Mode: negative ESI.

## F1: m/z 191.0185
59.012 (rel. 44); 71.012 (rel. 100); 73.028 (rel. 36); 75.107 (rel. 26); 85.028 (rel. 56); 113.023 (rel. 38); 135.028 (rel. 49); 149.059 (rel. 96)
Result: The ion is C6H7O7-. This scan alone may not settle the call. Much of the strong signal is not assigned to this ion. Retention 6.3 min. CE 35.

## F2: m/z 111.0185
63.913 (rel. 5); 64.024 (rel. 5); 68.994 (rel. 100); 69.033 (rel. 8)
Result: Reads as inorganic or metal-containing ion. This scan alone may not settle the call. Confidence 0.78. Retention 3.9 min. CE 35.

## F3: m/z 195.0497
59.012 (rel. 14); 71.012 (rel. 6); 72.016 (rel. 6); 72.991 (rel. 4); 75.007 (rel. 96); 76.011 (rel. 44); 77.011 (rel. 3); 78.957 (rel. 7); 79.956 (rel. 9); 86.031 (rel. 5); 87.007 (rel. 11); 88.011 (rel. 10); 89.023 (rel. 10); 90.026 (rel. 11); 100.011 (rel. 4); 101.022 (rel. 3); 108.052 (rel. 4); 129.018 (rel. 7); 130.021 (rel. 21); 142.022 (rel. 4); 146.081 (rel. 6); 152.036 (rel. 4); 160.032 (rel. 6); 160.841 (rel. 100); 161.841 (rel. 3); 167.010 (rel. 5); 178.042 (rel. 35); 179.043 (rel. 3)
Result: The ion is C6H11O7-. Much of the strong signal is not assigned to this ion. Retention 6.7 min. CE 35.

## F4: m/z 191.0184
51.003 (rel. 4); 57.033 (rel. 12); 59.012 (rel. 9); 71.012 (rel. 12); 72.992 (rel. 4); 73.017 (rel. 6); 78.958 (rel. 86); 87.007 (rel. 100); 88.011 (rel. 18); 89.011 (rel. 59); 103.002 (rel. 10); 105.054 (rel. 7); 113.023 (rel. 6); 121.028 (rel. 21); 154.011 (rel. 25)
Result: Likely formula C6H8O7 ([M-H]-, ion C6H7O7-). Much of the strong signal is not assigned to this ion. Retention 8.4 min. CE 35.

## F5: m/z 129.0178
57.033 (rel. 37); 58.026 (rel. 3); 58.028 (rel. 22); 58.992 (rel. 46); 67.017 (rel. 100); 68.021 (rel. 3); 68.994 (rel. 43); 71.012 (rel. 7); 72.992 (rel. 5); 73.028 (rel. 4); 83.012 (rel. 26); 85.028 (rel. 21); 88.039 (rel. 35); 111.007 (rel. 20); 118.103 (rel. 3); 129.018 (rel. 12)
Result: Mass differences fit H2O to 111.007, CO2 to 85.028, CH2O2 to 83.012. Formula: undetermined. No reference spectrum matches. Retention 8.0 min. CE 35.

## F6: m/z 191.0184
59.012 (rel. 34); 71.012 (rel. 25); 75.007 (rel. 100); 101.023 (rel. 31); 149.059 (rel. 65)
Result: The ion is C6H7O7-. This scan alone may not settle the call. Retention 4.9 min. CE 35.

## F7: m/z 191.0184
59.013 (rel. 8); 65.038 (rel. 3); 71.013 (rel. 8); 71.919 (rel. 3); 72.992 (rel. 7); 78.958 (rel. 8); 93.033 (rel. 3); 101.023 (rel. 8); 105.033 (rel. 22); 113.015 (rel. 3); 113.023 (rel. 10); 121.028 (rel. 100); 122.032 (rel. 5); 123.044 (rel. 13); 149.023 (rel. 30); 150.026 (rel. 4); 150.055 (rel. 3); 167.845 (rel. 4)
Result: The ion is C6H7O7-. This scan alone may not settle the call. Much of the strong signal is not assigned to this ion. Retention 7.3 min. CE 35.

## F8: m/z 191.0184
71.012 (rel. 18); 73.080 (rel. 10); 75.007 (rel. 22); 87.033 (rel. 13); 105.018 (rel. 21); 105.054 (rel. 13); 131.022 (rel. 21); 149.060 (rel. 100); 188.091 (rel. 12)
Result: Best ion formula, uncertain: C6H7O7-. This scan alone may not settle the call. Much of the strong signal is not assigned to this ion. Retention 5.9 min. CE 35.

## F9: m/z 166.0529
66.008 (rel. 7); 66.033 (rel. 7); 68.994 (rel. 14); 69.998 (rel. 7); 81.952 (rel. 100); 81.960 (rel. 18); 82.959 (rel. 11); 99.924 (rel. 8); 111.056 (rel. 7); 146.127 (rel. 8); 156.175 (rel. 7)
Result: Formula: undetermined. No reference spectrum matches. Retention 5.1 min. CE 35.

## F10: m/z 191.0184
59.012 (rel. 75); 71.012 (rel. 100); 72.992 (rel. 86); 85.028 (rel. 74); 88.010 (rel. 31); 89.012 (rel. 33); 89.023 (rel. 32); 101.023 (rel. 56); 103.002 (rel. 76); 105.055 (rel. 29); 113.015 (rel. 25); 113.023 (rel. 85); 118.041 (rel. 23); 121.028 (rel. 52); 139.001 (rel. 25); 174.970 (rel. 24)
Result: Best ion formula, uncertain: C6H7O7-. Much of the strong signal is not assigned to this ion. Retention 7.8 min. CE 35.

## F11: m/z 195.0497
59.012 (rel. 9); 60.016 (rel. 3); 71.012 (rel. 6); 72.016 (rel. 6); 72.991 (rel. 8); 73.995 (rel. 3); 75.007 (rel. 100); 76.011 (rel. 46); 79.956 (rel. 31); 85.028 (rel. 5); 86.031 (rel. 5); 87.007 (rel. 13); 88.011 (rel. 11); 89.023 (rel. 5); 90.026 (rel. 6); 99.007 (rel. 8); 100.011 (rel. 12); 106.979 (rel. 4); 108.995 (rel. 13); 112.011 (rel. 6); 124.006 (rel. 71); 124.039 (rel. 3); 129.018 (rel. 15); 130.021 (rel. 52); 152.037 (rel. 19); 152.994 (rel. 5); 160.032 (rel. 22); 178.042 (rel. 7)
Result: The ion is C6H11O7-. Much of the strong signal is not assigned to this ion. Retention 7.5 min. CE 35.

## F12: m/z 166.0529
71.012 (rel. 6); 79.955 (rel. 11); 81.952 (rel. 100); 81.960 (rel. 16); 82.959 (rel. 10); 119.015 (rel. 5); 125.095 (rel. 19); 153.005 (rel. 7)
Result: Reads as inorganic or metal-containing ion. This scan alone may not settle the call. Confidence 0.78. Retention 4.2 min. CE 35.

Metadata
Organism or sample type: Mus musculus
MS platform: Thermo Q Exactive Orbitrap
Treatment: 13C-glucose infusion of dam for 3 hours
Material: fetal heart
Time: embryonic day 12
Health: diabetic pregnancy (hyperglycemic)
Genotype: Akita diabetic dam
Study: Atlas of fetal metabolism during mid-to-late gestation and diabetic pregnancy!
